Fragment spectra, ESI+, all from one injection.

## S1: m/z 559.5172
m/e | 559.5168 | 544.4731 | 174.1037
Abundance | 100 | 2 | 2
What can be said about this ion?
Composition C34H68N2NaO2+; not identified further. This ion alone may not settle the call. Retention time: 13.1 min.

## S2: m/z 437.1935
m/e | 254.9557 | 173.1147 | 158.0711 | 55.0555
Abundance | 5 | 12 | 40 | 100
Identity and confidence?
Composition C24H30NaO6+; not identified further. A better scan would help confirm this. Retention time: 12.9 min.

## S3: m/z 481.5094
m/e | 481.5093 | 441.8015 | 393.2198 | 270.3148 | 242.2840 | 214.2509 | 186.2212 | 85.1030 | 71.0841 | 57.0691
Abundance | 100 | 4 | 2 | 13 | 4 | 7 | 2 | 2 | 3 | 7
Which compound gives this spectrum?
Ion C31H65N2O+, likely [M+H]+ of C31H64N2O; structure open. A better scan would help confirm this. Retention time: 13.6 min.
Ranked candidates for C31H64N2O [M+H]+: 14% 1-dodecyl-3-octadecylurea, CCCCCCCCCCCCCCCCCCNC(=O)NCCCCCCCCCCCC; 7% CCCCCCCCCCCCCCCCNC(=O)NCCCCCCCCCCCCCC (in silico); 79% not listed
Peaks: 481.5093 C31H65N2O+ precursor; 270.3148 C18H40N+; 242.2840 C16H36N+; 186.2212 C12H28N+; 57.0691 C4H9+

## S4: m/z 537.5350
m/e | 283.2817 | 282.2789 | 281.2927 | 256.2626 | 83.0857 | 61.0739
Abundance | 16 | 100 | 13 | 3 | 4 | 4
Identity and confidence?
[M+H]+ of C34H68N2O2; a weak lead is N-[2-(hexadecanoylamino)ethyl]hexadecanamide, CCCCCCCCCCCCCCCC(=O)NCCNC(=O)CCCCCCCCCCCCCCC or something close to it. Class: Fatty Acyls. Retention time: 13.1 min.
Ranked candidates for C34H68N2O2 [M+H]+: 66% N-[2-(hexadecanoylamino)ethyl]hexadecanamide, CCCCCCCCCCCCCCCC(=O)NCCNC(=O)CCCCCCCCCCCCCCC; 34% not listed
Peaks: 282.2789 C18H36NO+

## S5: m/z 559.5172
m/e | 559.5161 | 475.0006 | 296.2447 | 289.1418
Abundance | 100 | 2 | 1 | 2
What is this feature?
Composition C34H68N2NaO2+; not identified further. This ion alone may not settle the call. Retention time: 13.1 min.

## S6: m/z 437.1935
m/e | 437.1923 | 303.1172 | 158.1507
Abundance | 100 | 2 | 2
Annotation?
Ion formula probably C24H30NaO6+. A better scan would help confirm this. Retention time: 12.6 min.

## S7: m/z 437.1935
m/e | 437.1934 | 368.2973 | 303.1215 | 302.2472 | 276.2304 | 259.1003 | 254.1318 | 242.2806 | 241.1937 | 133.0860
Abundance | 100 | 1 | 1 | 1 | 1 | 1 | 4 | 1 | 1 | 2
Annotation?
Ion formula probably C24H30NaO6+. A better scan would help confirm this. Retention time: 12.8 min.

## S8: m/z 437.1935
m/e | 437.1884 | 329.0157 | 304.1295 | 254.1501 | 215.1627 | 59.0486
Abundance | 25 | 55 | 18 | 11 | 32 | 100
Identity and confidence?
Tentatively Eplerenone, COC(=O)C1CC2=CC(=O)CCC2(C)C23OC2CC2(C)C(CCC24CCC(=O)O4)C13 (C24H30O6, [M+Na]+). A better scan would help confirm this. Retention time: 13.1 min.
Ranked candidates for C24H30O6 [M+Na]+: 55% Eplerenone, COC(=O)C1CC2=CC(=O)CCC2(C)C23OC2CC2(C)C(CCC24CCC(=O)O4)C13; 45% not listed
Peaks: 59.0486 C3H7O+

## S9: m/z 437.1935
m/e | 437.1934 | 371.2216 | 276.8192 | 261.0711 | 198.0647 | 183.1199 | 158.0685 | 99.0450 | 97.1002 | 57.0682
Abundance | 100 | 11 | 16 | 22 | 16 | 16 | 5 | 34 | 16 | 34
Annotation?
Ion formula probably C24H30NaO6+. A better scan would help confirm this. Retention time: 12.6 min.

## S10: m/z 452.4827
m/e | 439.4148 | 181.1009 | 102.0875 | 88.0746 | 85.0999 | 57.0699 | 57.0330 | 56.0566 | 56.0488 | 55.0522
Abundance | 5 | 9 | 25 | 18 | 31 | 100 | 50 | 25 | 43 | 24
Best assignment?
Ion formula probably C30H62NO+. Retention time: 13.0 min.
Ranked candidates for C30H61NO [M+H]+: 9% N-dodecyloctadecanamide, CCCCCCCCCCCCCCCCCC(=O)NCCCCCCCCCCCC; 5% N-tetradecylhexadecanamide, CCCCCCCCCCCCCCCC(=O)NCCCCCCCCCCCCCC; 5% N-octadecyldodecanamide, CCCCCCCCCCCCCCCCCCNC(=O)CCCCCCCCCCC; 4% triacontanamide, CCCCCCCCCCCCCCCCCCCCCCCCCCCCCC(N)=O; 4% 4-hexacosylmorpholine, CCCCCCCCCCCCCCCCCCCCCCCCCCN1CCOCC1; 73% not listed
Peaks: 57.0699 C4H9+; 57.0330 C3H5O+; 56.0488 C3H6N+

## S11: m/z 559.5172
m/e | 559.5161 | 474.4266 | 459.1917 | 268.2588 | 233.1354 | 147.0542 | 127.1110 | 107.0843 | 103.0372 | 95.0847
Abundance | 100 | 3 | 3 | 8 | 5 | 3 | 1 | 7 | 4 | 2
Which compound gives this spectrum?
Ion formula probably C34H68N2NaO2+. This ion alone may not settle the call. Retention time: 13.0 min.

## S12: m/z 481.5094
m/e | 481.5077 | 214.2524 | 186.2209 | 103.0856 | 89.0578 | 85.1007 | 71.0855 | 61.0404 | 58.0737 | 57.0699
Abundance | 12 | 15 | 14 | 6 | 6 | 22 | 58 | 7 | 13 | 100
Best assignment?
Ion C31H65N2O+, likely [M+H]+ of C31H64N2O; structure open. Retention time: 13.5 min.
Ranked candidates for C31H64N2O [M+H]+: 16% 1-dodecyl-3-octadecylurea, CCCCCCCCCCCCCCCCCCNC(=O)NCCCCCCCCCCCC; 8% CCCCCCCCCCCCCCCCNC(=O)NCCCCCCCCCCCCCC (in silico); 76% not listed
Peaks: 481.5077 C31H65N2O+ precursor; 214.2524 C14H32N+; 186.2209 C12H28N+; 85.1007 C6H13+; 71.0855 C5H11+; 57.0699 C4H9+

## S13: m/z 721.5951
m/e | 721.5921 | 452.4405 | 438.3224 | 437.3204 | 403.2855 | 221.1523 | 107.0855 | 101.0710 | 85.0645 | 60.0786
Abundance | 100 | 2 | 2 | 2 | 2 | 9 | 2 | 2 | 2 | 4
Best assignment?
Low-mass fragments fit 107.0855 C8H11+, 101.0710 C4H9N2O+. Formula: undetermined. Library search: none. Retention time: 12.6 min.

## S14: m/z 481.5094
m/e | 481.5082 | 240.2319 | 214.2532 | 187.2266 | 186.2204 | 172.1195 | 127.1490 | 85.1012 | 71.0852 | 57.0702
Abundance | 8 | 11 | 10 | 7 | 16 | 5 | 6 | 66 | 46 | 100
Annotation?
Ion C31H65N2O+, likely [M+H]+ of C31H64N2O; structure open. Retention time: 13.6 min.
Ranked candidates for C31H64N2O [M+H]+: 16% 1-dodecyl-3-octadecylurea, CCCCCCCCCCCCCCCCCCNC(=O)NCCCCCCCCCCCC; 8% CCCCCCCCCCCCCCCCNC(=O)NCCCCCCCCCCCCCC (in silico); 76% not listed
Peaks: 481.5082 C31H65N2O+ precursor; 240.2319 C15H30NO+; 214.2532 C14H32N+; 127.1490 C9H19+; 85.1012 C6H13+; 71.0852 C5H11+; 57.0702 C4H9+

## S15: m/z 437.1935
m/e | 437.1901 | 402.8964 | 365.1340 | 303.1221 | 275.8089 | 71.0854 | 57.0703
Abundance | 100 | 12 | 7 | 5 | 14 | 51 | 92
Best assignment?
Low-mass fragments fit 71.0854 C5H11+, 57.0703 C4H9+. Formula: undetermined. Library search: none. Retention time: 12.8 min.

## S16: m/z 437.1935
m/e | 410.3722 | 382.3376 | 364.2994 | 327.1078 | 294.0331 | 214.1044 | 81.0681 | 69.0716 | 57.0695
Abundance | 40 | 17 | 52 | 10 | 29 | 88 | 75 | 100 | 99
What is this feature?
Ion formula probably C24H30NaO6+. A better scan would help confirm this. Much of the strong signal is not assigned to this ion. Retention time: 12.8 min.

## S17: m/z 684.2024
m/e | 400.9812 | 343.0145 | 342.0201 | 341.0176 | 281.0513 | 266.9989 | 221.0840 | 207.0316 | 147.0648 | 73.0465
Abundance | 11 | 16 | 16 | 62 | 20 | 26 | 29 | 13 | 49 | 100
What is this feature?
Reads as siloxane background ion. Retention time: 12.7 min.

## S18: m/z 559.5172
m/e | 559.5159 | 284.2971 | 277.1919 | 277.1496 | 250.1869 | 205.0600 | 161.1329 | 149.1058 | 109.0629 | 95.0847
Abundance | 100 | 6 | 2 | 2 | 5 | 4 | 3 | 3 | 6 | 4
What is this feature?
Ion C34H68N2NaO2+, likely [M+Na]+ of C34H68N2O2; structure open. This ion alone may not settle the call. Retention time: 13.0 min.
Peaks: 559.5159 C34H68N2NaO2+ precursor; 161.1329 C12H17+; 149.1058 C7H14N2Na+; 109.0629 C5H10NaO+; 95.0847 C7H11+

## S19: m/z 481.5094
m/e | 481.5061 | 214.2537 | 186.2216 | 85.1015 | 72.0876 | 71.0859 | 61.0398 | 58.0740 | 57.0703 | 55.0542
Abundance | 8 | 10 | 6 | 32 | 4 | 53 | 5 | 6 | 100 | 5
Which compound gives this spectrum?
Ion C31H65N2O+, likely [M+H]+ of C31H64N2O; structure open. Retention time: 13.5 min.
Ranked candidates for C31H64N2O [M+H]+: 16% 1-dodecyl-3-octadecylurea, CCCCCCCCCCCCCCCCCCNC(=O)NCCCCCCCCCCCC; 8% CCCCCCCCCCCCCCCCNC(=O)NCCCCCCCCCCCCCC (in silico); 76% not listed
Peaks: 481.5061 C31H65N2O+ precursor; 214.2537 C14H32N+; 186.2216 C12H28N+; 85.1015 C6H13+; 71.0859 C5H11+; 57.0703 C4H9+; 55.0542 C4H7+

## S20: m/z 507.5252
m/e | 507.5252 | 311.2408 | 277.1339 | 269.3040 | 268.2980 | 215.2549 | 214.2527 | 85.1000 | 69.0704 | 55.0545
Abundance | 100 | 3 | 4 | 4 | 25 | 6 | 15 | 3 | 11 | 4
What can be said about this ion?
Composition C33H67N2O+; not identified further. A better scan would help confirm this. Retention time: 13.2 min.

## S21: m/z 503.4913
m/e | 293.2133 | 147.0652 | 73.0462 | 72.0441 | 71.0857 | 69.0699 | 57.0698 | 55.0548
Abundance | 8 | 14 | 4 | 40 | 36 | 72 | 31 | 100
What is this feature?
Ion formula probably C31H64N2NaO+. This ion alone may not settle the call. Retention time: 13.3 min.
Peaks: 72.0441 C3H6NO+; 71.0857 C5H11+; 69.0699 C5H9+; 57.0698 C4H9+; 55.0548 C4H7+

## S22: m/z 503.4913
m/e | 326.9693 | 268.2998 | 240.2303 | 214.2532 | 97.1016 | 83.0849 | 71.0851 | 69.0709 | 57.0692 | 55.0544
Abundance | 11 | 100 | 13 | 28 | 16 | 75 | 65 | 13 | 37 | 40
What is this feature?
Low-mass fragments fit 97.1016 C7H13+, 83.0849 C6H11+, 71.0851 C5H11+, 57.0692 C4H9+, 55.0544 C4H7+. Formula candidates: C33H63N2O+, score 0.24. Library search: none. Retention time: 13.3 min.

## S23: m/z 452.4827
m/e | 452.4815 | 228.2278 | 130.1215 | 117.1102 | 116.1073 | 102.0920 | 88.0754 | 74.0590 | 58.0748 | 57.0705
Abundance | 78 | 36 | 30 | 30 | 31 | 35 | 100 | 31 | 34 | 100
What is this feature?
Ion formula probably C30H62NO+. Retention time: 13.0 min.
Ranked candidates for C30H61NO [M+H]+: 14% N-hexadecyltetradecanamide, CCCCCCCCCCCCCCCCNC(=O)CCCCCCCCCCCCC; 6% triacontanamide, CCCCCCCCCCCCCCCCCCCCCCCCCCCCCC(N)=O; 6% N-dodecyloctadecanamide, CCCCCCCCCCCCCCCCCC(=O)NCCCCCCCCCCCC; 6% N-octadecyldodecanamide, CCCCCCCCCCCCCCCCCCNC(=O)CCCCCCCCCCC; 5% N-tetradecylhexadecanamide, CCCCCCCCCCCCCCCC(=O)NCCCCCCCCCCCCCC; 63% not listed
Peaks: 452.4815 C30H62NO+ precursor; 116.1073 C6H14NO+; 102.0920 C5H12NO+; 88.0754 C4H10NO+; 57.0705 C4H9+

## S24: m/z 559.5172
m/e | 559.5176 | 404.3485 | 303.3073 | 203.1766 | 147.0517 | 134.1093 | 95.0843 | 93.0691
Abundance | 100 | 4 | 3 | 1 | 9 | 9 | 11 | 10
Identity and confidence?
Ion formula probably C34H68N2NaO2+. This ion alone may not settle the call. Retention time: 13.1 min.
Peaks: 559.5176 C34H68N2NaO2+ precursor; 404.3485 C24H47NNaO2+; 134.1093 C10H14+•; 93.0691 C7H9+

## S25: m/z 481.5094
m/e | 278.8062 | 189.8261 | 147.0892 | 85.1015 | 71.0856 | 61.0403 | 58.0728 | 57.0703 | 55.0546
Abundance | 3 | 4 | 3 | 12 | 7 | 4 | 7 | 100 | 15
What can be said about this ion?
Ion C31H65N2O+, likely [M+H]+ of C31H64N2O; structure open. Retention time: 13.5 min.
Ranked candidates for C31H64N2O [M+H]+: 16% 1-dodecyl-3-octadecylurea, CCCCCCCCCCCCCCCCCCNC(=O)NCCCCCCCCCCCC; 8% CCCCCCCCCCCCCCCCNC(=O)NCCCCCCCCCCCCCC (in silico); 76% not listed
Peaks: 85.1015 C6H13+; 71.0856 C5H11+; 57.0703 C4H9+; 55.0546 C4H7+

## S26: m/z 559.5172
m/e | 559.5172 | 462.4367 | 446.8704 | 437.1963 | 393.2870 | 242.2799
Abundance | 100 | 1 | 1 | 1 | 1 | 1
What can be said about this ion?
Composition C34H68N2NaO2+; not identified further. This ion alone may not settle the call. Retention time: 13.1 min.

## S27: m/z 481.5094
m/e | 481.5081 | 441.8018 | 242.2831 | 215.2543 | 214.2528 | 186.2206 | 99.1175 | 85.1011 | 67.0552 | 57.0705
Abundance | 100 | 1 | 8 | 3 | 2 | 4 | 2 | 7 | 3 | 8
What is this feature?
Ion C31H65N2O+, likely [M+H]+ of C31H64N2O; structure open. A better scan would help confirm this. Retention time: 13.6 min.
Ranked candidates for C31H64N2O [M+H]+: 14% 1-dodecyl-3-octadecylurea, CCCCCCCCCCCCCCCCCCNC(=O)NCCCCCCCCCCCC; 7% CCCCCCCCCCCCCCCCNC(=O)NCCCCCCCCCCCCCC (in silico); 79% not listed
Peaks: 481.5081 C31H65N2O+ precursor; 242.2831 C16H36N+; 214.2528 C14H32N+; 99.1175 C7H15+; 85.1011 C6H13+; 67.0552 C5H7+; 57.0705 C4H9+

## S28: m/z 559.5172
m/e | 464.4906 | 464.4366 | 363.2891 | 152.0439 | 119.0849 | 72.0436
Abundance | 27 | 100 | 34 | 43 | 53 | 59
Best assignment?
[M+Na]+ of C34H68N2O2; a weak lead is N-[2-(hexadecanoylamino)ethyl]hexadecanamide, CCCCCCCCCCCCCCCC(=O)NCCNC(=O)CCCCCCCCCCCCCCC or something close to it. Class: Fatty Acyls. This ion alone may not settle the call. Retention time: 13.1 min.
Peaks: 119.0849 C9H11+; 72.0436 C3H6NO+

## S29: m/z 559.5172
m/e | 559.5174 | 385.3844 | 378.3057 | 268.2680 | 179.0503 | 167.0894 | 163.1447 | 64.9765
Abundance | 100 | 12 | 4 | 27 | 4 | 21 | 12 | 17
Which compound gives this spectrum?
Ion formula probably C34H68N2NaO2+. This ion alone may not settle the call. Retention time: 13.1 min.

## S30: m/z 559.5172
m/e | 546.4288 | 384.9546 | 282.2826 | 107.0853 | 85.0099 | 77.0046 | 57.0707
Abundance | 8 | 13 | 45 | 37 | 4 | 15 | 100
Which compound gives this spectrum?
[M+Na]+ of C34H68N2O2; a weak lead is N-[2-(hexadecanoylamino)ethyl]hexadecanamide, CCCCCCCCCCCCCCCC(=O)NCCNC(=O)CCCCCCCCCCCCCCC or something close to it. This ion alone may not settle the call. Retention time: 13.0 min.
Peaks: 107.0853 C8H11+; 57.0707 C4H9+

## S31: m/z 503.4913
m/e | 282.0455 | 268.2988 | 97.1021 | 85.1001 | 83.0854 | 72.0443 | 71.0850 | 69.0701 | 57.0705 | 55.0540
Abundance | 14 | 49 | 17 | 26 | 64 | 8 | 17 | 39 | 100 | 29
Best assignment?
Low-mass fragments fit 97.1021 C7H13+, 83.0854 C6H11+, 72.0443 C3H6NO+, 71.0850 C5H11+, 69.0701 C5H9+, 57.0705 C4H9+, 55.0540 C4H7+. Formula candidates: C33H63N2O+, score 0.31. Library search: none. Retention time: 13.3 min.

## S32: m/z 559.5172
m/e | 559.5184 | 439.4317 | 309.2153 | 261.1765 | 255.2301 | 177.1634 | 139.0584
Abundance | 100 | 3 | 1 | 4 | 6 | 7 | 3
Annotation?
Ion formula probably C34H68N2NaO2+. This ion alone may not settle the call. Retention time: 13.1 min.

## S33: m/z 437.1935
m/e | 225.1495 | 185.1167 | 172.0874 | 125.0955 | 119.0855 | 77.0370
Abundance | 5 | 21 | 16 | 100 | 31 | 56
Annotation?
Tentatively Eplerenone, COC(=O)C1CC2=CC(=O)CCC2(C)C23OC2CC2(C)C(CCC24CCC(=O)O4)C13 (C24H30O6, [M+Na]+). A better scan would help confirm this. Retention time: 12.7 min.
Ranked candidates for C24H30O6 [M+Na]+: 52% Eplerenone, COC(=O)C1CC2=CC(=O)CCC2(C)C23OC2CC2(C)C(CCC24CCC(=O)O4)C13; 48% not listed
Peaks: 225.1495 C13H21O3+; 185.1167 C10H17O3+; 172.0874 C12H12O+•; 125.0955 C8H13O+; 119.0855 C9H11+

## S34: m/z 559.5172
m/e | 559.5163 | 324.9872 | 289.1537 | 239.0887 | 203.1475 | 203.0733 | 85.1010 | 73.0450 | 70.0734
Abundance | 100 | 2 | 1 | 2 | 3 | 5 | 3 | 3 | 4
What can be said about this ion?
Ion formula probably C34H68N2NaO2+. This ion alone may not settle the call. Retention time: 13.0 min.

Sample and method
Organism: Tunicata
Instrument: 6545 Q-TOF LC/MS
Preparation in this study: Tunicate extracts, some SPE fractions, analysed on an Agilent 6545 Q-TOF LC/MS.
Method: Agilent 6545 Q-TOF LC/MS
Material: tunicate
Title: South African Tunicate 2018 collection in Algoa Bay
